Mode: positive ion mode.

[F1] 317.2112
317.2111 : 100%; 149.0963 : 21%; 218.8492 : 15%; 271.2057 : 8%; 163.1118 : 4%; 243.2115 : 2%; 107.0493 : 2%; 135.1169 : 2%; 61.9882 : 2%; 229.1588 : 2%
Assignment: Ion C20H29O3+, likely [M+H]+ of C20H28O3; structure open. RT = 595 s.
Chance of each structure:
  12-Hydroxydehydroabietic Acid, CC(C)c1cc2c(cc1O)C1(C)CCCC(C)(C(=O)O)C1CC2 as [M+H]+, p=0.29
  CC(C)C1(O)C=C2C(=O)CC3C(C)(C(=O)O)CCCC3(C)C2CC1 as [M+H-H2O]+, p=0.06
  something else, p=0.65
Peak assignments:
  317.2111 C20H29O3+ (precursor)
  271.2057 C19H27O+ loss of CH2O2
  243.2115 C18H27+ loss of C2H2O3
  229.1588 C16H21O+ loss of C4H8O2
  163.1118 C11H15O+
  149.0963 C10H13O+
  135.1169 C10H15+
  107.0493 C7H7O+

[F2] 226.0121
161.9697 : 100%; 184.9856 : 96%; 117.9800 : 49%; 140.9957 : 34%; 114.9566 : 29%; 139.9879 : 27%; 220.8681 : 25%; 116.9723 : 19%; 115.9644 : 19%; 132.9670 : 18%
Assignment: Reads as inorganic or metal-containing ion. RT = 596 s

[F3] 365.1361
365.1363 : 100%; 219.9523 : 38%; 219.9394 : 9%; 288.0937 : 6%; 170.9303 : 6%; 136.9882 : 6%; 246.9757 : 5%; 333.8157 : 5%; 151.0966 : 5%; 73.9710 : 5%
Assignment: Ion formula C20H22NaO5+; adduct and structure open. This ion alone may not settle the call. RT = 597 s

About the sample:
Run type: pooled QC
Method: laboratory 8
Study: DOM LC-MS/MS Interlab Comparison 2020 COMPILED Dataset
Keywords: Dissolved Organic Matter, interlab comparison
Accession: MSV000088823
